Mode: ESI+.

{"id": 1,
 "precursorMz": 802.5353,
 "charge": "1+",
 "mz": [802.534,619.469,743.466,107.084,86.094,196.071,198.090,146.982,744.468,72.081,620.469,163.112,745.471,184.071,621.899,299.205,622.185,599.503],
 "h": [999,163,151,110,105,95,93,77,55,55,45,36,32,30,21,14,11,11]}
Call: Likely formula C44H78NO8P ([M+Na]+, ion C44H78NNaO8P+). Class: Glycerophospholipids. Elutes at 11.4 min.
Peak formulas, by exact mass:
  m/z 72.081 C4H10N+
  m/z 146.982 C2H5NaO4P+
  m/z 163.112 C11H15O+
  m/z 743.466 C41H69NaO8P+ loss of C3H9N
  m/z 802.534 C44H78NNaO8P+ precursor

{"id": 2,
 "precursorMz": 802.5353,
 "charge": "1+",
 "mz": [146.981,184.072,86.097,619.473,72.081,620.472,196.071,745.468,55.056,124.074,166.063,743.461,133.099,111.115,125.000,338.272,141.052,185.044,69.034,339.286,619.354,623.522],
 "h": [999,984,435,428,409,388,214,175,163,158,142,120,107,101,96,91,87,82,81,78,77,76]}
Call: Best ion formula, uncertain: C44H78NNaO8P+. Class: Glycerophospholipids. Elutes at 11.4 min.
Peak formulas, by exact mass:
  m/z 69.034 C4H5O+
  m/z 72.081 C4H10N+
  m/z 86.097 C5H12N+
  m/z 124.074 C5H11NNaO+
  m/z 141.052 C5H10NaO3+
  m/z 146.981 C2H5NaO4P+
  m/z 185.044 C8H9O5+
  m/z 339.286 C19H40NaO3+
  m/z 743.461 C41H69NaO8P+ loss of C3H9N
  m/z 745.468 C40H69NNaO8P+•

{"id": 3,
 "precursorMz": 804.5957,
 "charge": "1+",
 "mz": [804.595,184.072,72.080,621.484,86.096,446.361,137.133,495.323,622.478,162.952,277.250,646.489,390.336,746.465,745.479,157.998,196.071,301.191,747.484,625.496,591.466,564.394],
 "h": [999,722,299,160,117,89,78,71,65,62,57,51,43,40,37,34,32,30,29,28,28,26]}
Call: By mass alone: 137.133 C10H17+, 86.096 C5H12N+, 72.080 C4H10N+. No confident formula. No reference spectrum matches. Elutes at 11.4 min.

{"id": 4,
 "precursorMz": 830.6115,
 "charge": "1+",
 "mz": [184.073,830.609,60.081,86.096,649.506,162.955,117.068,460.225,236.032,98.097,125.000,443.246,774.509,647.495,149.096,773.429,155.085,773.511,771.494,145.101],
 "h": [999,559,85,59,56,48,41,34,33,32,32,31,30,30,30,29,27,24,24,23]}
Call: By mass alone: 86.096 C5H12N+, 60.081 C3H10N+. No confident formula. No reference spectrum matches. Elutes at 11.4 min.

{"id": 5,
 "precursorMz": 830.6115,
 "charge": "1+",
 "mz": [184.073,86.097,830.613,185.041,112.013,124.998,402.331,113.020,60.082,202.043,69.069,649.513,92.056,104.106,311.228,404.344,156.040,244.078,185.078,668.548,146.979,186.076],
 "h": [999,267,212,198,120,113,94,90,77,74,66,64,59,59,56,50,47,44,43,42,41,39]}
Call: By mass alone: 86.097 C5H12N+, 69.069 C5H9+. No confident formula. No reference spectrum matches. Elutes at 11.4 min.

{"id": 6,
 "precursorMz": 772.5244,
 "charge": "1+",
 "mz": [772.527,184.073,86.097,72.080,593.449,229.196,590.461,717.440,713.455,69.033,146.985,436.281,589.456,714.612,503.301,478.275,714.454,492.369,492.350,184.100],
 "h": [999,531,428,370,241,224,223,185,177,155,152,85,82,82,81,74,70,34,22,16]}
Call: By mass alone: 86.097 C5H12N+, 72.080 C4H10N+. No confident formula. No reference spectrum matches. Elutes at 11.4 min.

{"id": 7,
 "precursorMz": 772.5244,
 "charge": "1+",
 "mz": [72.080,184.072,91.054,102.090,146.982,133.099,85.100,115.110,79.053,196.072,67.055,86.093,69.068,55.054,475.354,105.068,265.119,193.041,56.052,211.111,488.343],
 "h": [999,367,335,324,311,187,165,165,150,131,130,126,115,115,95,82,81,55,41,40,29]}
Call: By mass alone: 91.054 C7H7+, 85.100 C6H13+, 72.080 C4H10N+, 67.055 C5H7+, 55.054 C4H7+. Possible markers: 91.054 (benzyl or tropylium). No confident formula. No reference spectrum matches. Elutes at 11.4 min.

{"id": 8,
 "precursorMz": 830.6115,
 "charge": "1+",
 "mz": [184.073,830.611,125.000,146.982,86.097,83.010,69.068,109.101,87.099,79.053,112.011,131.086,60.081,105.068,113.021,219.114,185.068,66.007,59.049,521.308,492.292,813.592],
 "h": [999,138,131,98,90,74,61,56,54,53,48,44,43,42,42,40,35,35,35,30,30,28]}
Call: By mass alone: 109.101 C8H13+, 86.097 C5H12N+, 79.053 C6H7+. No confident formula. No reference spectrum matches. Elutes at 11.4 min.

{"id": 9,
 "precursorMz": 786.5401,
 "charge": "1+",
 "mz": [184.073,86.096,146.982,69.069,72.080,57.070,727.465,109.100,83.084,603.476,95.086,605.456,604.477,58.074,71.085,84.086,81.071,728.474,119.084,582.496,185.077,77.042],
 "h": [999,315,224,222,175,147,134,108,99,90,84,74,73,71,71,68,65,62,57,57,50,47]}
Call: Best ion formula, uncertain: C44H78NNaO7P+. A better scan would help confirm this. Elutes at 11.4 min.
Peak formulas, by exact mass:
  m/z 57.070 C4H9+
  m/z 71.085 C5H11+
  m/z 72.080 C4H10N+
  m/z 81.071 C6H9+
  m/z 86.096 C5H12N+
  m/z 95.086 C7H11+
  m/z 146.982 C2H5NaO4P+
  m/z 582.496 C33H70NNaO3P+
  m/z 727.465 C41H69NaO7P+ loss of C3H9N

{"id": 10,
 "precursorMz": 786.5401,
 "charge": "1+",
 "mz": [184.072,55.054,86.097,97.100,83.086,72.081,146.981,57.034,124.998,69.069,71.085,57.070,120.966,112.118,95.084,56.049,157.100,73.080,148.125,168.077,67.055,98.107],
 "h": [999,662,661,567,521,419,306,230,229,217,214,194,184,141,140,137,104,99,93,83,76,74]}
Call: Best ion formula, uncertain: C44H78NNaO7P+. A better scan would help confirm this. Elutes at 11.4 min.
Peak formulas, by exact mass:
  m/z 55.054 C4H7+
  m/z 56.049 C3H6N+
  m/z 57.034 C3H5O+
  m/z 57.070 C4H9+
  m/z 67.055 C5H7+
  m/z 71.085 C5H11+
  m/z 72.081 C4H10N+
  m/z 83.086 C6H11+
  m/z 86.097 C5H12N+
  m/z 97.100 C7H13+
  m/z 146.981 C2H5NaO4P+

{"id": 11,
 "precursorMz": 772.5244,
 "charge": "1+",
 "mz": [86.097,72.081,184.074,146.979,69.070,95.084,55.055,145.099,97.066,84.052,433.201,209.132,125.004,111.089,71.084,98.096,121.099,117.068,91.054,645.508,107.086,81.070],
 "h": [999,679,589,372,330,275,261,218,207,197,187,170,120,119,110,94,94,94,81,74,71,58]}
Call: By mass alone: 107.086 C8H11+, 98.096 C6H12N+, 97.066 C6H9O+, 91.054 C7H7+, 86.097 C5H12N+, 81.070 C6H9+, 72.081 C4H10N+, 69.070 C5H9+, 55.055 C4H7+. No confident formula. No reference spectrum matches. Elutes at 11.4 min.

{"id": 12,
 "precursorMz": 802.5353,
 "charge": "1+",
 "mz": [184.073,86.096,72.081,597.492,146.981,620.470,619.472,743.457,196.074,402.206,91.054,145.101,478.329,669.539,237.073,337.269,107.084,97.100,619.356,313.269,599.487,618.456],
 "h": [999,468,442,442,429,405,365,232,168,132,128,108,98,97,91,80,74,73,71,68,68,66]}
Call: Best ion formula, uncertain: C44H78NNaO8P+. Class: Glycerophospholipids. Elutes at 11.5 min.
Peak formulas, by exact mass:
  m/z 72.081 C4H10N+
  m/z 86.096 C5H12N+
  m/z 91.054 C7H7+
  m/z 145.101 C11H13+
  m/z 237.073 C10H14NaO5+
  m/z 337.269 C19H38NaO3+
  m/z 402.206 C26H28NO3+

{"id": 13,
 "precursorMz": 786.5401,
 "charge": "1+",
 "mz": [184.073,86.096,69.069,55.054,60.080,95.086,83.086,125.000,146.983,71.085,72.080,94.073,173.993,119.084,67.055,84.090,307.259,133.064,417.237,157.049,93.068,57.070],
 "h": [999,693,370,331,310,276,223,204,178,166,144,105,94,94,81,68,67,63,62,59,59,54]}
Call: Best ion formula, uncertain: C44H78NNaO7P+. A better scan would help confirm this. Elutes at 11.5 min.
Peak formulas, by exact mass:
  m/z 55.054 C4H7+
  m/z 57.070 C4H9+
  m/z 60.080 C3H10N+
  m/z 67.055 C5H7+
  m/z 69.069 C5H9+
  m/z 71.085 C5H11+
  m/z 72.080 C4H10N+
  m/z 83.086 C6H11+
  m/z 86.096 C5H12N+
  m/z 95.086 C7H11+
  m/z 133.064 C9H9O+
  m/z 146.983 C4H4O4P+
  m/z 157.049 C7H9O4+
  m/z 173.993 C3H6NNaO4P+
  m/z 307.259 C18H36NaO2+
  m/z 417.237 C19H39NaO6P+

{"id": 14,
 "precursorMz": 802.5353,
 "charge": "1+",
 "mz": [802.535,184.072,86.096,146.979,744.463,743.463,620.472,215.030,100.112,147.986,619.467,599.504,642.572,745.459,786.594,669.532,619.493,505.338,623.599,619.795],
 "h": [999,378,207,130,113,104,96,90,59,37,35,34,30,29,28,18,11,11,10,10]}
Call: Best ion formula, uncertain: C44H78NNaO8P+. A better scan would help confirm this. Elutes at 11.5 min.
Peak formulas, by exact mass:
  m/z 86.096 C5H12N+
  m/z 100.112 C6H14N+
  m/z 599.504 C39H67O4+
  m/z 743.463 C41H69NaO8P+ loss of C3H9N
  m/z 802.535 C44H78NNaO8P+ precursor

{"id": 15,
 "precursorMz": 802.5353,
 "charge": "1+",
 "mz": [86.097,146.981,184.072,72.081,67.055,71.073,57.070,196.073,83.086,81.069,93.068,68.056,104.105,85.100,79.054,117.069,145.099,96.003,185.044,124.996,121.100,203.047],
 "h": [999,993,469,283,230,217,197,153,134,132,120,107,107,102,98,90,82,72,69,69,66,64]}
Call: Likely formula C44H78NO8P ([M+Na]+, ion C44H78NNaO8P+). Class: Glycerophospholipids. Elutes at 11.5 min.
Peak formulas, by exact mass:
  m/z 57.070 C4H9+
  m/z 67.055 C5H7+
  m/z 72.081 C4H10N+
  m/z 79.054 C6H7+
  m/z 81.069 C6H9+
  m/z 83.086 C6H11+
  m/z 86.097 C5H12N+
  m/z 117.069 C9H9+
  m/z 121.100 C9H13+
  m/z 146.981 C2H5NaO4P+
  m/z 185.044 C8H9O5+

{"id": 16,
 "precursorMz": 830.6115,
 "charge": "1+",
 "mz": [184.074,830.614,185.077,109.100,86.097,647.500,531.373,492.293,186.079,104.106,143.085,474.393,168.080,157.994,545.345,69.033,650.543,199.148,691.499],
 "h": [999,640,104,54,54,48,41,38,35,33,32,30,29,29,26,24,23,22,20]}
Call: By mass alone: 109.100 C8H13+, 86.097 C5H12N+. No confident formula. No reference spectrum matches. Elutes at 11.5 min.

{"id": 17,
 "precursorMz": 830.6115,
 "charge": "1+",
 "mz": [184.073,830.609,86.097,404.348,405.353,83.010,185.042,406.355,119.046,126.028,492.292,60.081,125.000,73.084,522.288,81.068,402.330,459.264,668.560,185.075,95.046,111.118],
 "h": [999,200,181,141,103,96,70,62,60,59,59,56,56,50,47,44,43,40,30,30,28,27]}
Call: By mass alone: 86.097 C5H12N+, 60.081 C3H10N+. No confident formula. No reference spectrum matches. Elutes at 11.5 min.

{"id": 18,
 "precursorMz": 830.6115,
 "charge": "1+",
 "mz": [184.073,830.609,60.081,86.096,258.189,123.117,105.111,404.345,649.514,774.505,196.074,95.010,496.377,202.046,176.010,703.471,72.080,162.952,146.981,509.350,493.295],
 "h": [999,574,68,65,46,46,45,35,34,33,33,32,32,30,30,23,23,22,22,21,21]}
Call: By mass alone: 86.096 C5H12N+, 60.081 C3H10N+. No confident formula. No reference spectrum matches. Elutes at 11.5 min.

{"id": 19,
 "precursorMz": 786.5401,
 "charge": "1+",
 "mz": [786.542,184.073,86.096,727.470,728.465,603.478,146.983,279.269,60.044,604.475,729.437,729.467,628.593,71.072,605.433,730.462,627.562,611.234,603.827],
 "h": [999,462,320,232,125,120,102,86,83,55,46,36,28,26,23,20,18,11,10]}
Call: Best ion formula, uncertain: C44H78NNaO7P+. A better scan would help confirm this. Elutes at 11.5 min.
Peak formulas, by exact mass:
  m/z 60.044 C2H6NO+
  m/z 86.096 C5H12N+
  m/z 279.269 C19H35O+
  m/z 603.478 C41H63O3+ loss of C3H15NNaO4P
  m/z 727.470 C41H69NaO7P+ loss of C3H9N
  m/z 728.465 C40H68NNaO7P+ loss of C4H10
  m/z 786.542 C44H78NNaO7P+ precursor

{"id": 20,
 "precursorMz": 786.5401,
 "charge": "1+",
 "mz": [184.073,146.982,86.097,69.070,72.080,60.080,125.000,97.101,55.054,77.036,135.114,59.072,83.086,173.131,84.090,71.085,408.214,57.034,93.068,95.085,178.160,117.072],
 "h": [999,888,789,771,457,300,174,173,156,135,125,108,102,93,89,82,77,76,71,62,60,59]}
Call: Best ion formula, uncertain: C44H78NNaO7P+. A better scan would help confirm this. Elutes at 11.5 min.
Peak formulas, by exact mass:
  m/z 55.054 C4H7+
  m/z 57.034 C3H5O+
  m/z 60.080 C3H10N+
  m/z 69.070 C5H9+
  m/z 71.085 C5H11+
  m/z 72.080 C4H10N+
  m/z 83.086 C6H11+
  m/z 86.097 C5H12N+
  m/z 95.085 C7H11+
  m/z 97.101 C7H13+
  m/z 146.982 C2H5NaO4P+
  m/z 173.131 C13H17+

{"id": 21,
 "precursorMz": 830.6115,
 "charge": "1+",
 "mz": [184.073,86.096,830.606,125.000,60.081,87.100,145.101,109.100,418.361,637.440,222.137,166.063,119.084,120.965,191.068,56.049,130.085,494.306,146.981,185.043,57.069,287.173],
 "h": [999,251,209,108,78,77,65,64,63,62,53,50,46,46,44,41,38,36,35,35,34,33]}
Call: By mass alone: 145.101 C11H13+, 109.100 C8H13+, 86.096 C5H12N+, 60.081 C3H10N+. No confident formula. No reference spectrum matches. Elutes at 11.5 min.

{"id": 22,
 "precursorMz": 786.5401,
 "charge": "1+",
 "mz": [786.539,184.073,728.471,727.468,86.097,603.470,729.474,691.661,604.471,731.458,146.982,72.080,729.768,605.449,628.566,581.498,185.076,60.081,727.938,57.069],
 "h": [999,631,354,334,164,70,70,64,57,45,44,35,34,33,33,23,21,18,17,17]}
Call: Best ion formula, uncertain: C44H78NNaO7P+. A better scan would help confirm this. Elutes at 11.5 min.
Peak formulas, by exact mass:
  m/z 72.080 C4H10N+
  m/z 86.097 C5H12N+
  m/z 146.982 C2H5NaO4P+
  m/z 605.449 C31H67NaO7P+ loss of C13H11N
  m/z 727.468 C41H69NaO7P+ loss of C3H9N
  m/z 728.471 C41H70NaO7P+•
  m/z 786.539 C44H78NNaO7P+ precursor

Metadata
Source: Tunicata
Mass spectrometer: 6545 Q-TOF LC/MS
Preparation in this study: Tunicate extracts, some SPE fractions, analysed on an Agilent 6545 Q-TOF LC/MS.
Method: Agilent 6545 Q-TOF LC/MS
Material: tunicate
Data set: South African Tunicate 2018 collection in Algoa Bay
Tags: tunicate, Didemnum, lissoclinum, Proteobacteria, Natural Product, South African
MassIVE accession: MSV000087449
